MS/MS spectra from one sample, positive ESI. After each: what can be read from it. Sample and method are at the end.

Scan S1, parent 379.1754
157.101 34 C12H13+
269.153 39 C18H21O2+
301.144 35 C18H21O4+ (loss of C2H6O3)
315.159 53 C19H23O4+ (loss of CH2O2 + H2O)
315.196 41
343.155 38 C20H23O5+ (loss of 2 H2O)
343.189 44
361.162 67
361.206 39
379.174 100 C20H27O7+ precursor
Interpretation: Ion C20H27O7+, likely [M+H]+ of C20H26O7; structure open. tR 7.5 min.

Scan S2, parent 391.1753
149.024 100 C8H5O3+
167.034 11 C8H7O4+
309.185 3
327.159 5 C20H23O4+ (loss of CH2O2 + H2O)
327.196 7
345.168 5
355.192 6
373.161 8
373.206 7
391.173 19 C21H27O7+ precursor
Interpretation: Ion C21H27O7+, likely [M+H]+ of C21H26O7; structure open. tR 7.5 min.

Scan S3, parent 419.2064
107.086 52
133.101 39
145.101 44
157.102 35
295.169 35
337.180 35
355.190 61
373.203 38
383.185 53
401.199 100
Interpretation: Mass differences fit 2 H2O to 383.185, CH2O2 + H2O to 355.190. Small ions: 157.102 C12H13+, 145.101 C11H13+, 133.101 C10H13+, 107.086 C8H11+. tR 7.5 min.

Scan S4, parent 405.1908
281.154 20 C19H21O2+
323.165 19 C21H23O3+ (loss of CH6O4)
327.159 19 C20H23O4+ (loss of C2H6O3)
341.176 32 C21H25O4+ (loss of CH2O2 + H2O)
359.186 30 C21H27O5+ (loss of CH2O2)
369.166 24
369.210 21
387.178 48
387.224 19
405.193 100 C22H29O7+ precursor
Interpretation: Ion C22H29O7+, likely [M+H]+ of C22H28O7; structure open. tR 7.5 min.

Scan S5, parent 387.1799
159.118 7 C12H15+
171.117 8 C13H15+
281.154 9 C19H21O2+
295.169 8 C20H23O2+ (loss of C2H4O4)
323.164 11 C21H23O3+ (loss of CH2O2 + H2O)
323.202 8
341.176 12 C21H25O4+ (loss of CH2O2)
369.169 14 C22H25O5+ (loss of H2O)
369.207 11
387.179 100 C22H27O6+ precursor
Interpretation: Composition C22H27O6+; not identified further. This scan alone may not settle the call. tR 7.5 min.

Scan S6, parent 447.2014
119.086 15 C9H11+
133.101 15 C10H13+
145.101 14 C11H13+
199.112 14 C14H15O+
365.174 14 C23H25O4+ (loss of CH6O4)
383.186 14 C23H27O5+ (loss of CH2O2 + H2O)
411.218 14
429.181 20
429.241 18
447.202 100 C24H31O8+ precursor
Interpretation: Tentative composition C24H31O8+. tR 7.6 min.

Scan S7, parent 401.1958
107.086 15 C8H11+
187.113 14 C13H15O+
199.112 14 C14H15O+
295.170 16 C20H23O2+
337.179 19 C22H25O3+ (loss of CH2O2 + H2O)
355.191 21 C22H27O4+ (loss of CH2O2)
365.176 13 C23H25O4+ (loss of 2 H2O)
383.148 16
383.188 38
401.197 100 C23H29O6+ precursor
Interpretation: Ion C23H29O6+, likely [M+H]+ of C23H28O6; structure open. tR 7.6 min.
Structure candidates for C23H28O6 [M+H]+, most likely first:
- CC12CCC(=O)C=C1CC(C(=O)O)C1C3CCC4(CCC(=O)O4)C3(C)CC3OC312: 32%
- CC12CC3OC34C(C3CC5(CC(=O)CCC54C)OC3=O)C1CCC21CCC(=O)O1: 6%
- CC12CCC(=O)C=C1CC(C(=O)O)C1C2C(=O)CC2(C)C1CCC21CCC(=O)O1: 5%
- CC12CCC(=O)C=C1C(O)C1C(=O)OC23CCC2(C)C(CCC24CCC(=O)O4)C13: 4%
- none of these: 53%

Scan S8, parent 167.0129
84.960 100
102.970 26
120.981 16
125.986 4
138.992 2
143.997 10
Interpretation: Likely inorganic or metal-containing ion. tR 7.7 min.

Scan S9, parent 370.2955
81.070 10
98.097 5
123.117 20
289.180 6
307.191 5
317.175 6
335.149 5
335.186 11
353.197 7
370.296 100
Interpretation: Composition C21H40NO4+; not identified further. tR 7.7 min.

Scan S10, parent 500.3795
87.044 4
97.065 3
99.081 4 C6H11O+
107.086 3
115.075 8 C6H11O2+
117.091 100 C6H13O2+
175.133 39 C9H19O3+
233.175 13 C12H25O4+
291.217 4
483.356 4
Interpretation: [M+NH4]+ of C24H50O9, probably PPG (8), CC(O)COC(C)COC(C)COC(C)COC(C)COC(C)COC(C)COC(C)CO. tR 7.7 min.
Structure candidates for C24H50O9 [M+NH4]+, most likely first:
- PPG (8), CC(O)COC(C)COC(C)COC(C)COC(C)COC(C)COC(C)COC(C)CO: 75%
- OCCCOCCCOCCCOCCCOCCCOCCCOCCCOCCCO: 5%
- CC(O)COC(C)COC(C)COC(C)COCC(C)OCC(C)OCC(C)OCC(C)O: 4%
- none of these: 16%

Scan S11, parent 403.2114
107.086 37 C8H11+
187.112 32 C13H15O+
339.158 32 C21H23O4+ (loss of C2H8O2)
339.197 38 C22H27O3+ (loss of CH2O2 + H2O)
357.170 33 C21H25O5+ (loss of C2H6O)
357.207 30 C22H29O4+ (loss of CH2O2)
367.193 39
385.158 40
385.204 49
403.213 100 C23H31O6+ precursor
Interpretation: Ion C23H31O6+, likely [M+H]+ of C23H30O6; structure open. tR 7.8 min.

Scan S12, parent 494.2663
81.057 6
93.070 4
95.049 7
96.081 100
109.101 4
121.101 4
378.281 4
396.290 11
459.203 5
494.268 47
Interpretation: Mass differences fit H3PO4 to 396.290. Small ions: 96.081 C6H10N+, 95.049 C6H7O+. Tentative formulas, best first: C26H41NO6P+ (score 0.25, explains 88%). tR 7.8 min.

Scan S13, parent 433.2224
81.070 57 C6H9+
107.086 58 C8H11+
119.086 71 C9H11+
133.101 54 C10H13+
351.196 72 C23H27O3+ (loss of CH6O4)
369.207 87 C23H29O4+ (loss of CH2O2 + H2O)
387.217 62 C23H31O5+ (loss of CH2O2)
397.203 82 C24H29O5+ (loss of 2 H2O)
415.219 100
433.229 100
Interpretation: Ion C24H33O7+, likely [M+H]+ of C24H32O7; structure open. tR 7.8 min.
Structure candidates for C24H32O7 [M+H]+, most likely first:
- Atranone T, CC1=CCC2=C(C(C)C)C(O)C(=O)OC2(C)CCC(C)=C2OC(=O)C3C2C1OC3(C)O: 11%
- none of these: 89%

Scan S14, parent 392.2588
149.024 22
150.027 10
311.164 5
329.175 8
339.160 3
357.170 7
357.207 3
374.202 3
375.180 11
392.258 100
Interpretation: No annotation. tR 7.8 min.

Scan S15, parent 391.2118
149.024 100 C8H5O3+
167.034 12 C8H7O4+
309.185 3
327.160 4
327.196 5 C21H27O3+ (loss of CH2O2 + H2O)
345.169 4 C20H25O5+ (loss of C2H6O)
355.191 5 C22H27O4+ (loss of 2 H2O)
373.159 6
373.206 6
391.214 7 C22H31O6+ precursor
Interpretation: Ion C22H31O6+, likely [M+H]+ of C22H30O6; structure open. This scan alone may not settle the call. tR 7.9 min.
Structure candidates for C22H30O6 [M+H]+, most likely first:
- CCOC1OC(=O)C23CCC(C)C(C)(CCC4=CC(=O)OC4)C2CCC2OC213: 7%
- CCOC1c2cc(C(C)C)c(O)c(O)c2C23CC(O)CC(C)(C)C2C1OC3=O: 4%
- none of these: 89%

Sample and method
Source given for the study: environmental samples
Mass spectrometer: Q Exactive
Study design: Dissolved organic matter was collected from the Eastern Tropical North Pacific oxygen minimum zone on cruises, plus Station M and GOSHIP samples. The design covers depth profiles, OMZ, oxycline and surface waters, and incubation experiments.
Extract: solid phase extraction (PPL), methanol
Method: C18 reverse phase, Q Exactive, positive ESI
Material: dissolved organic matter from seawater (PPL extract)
Data set: Lab ETNP 2017 and 2018
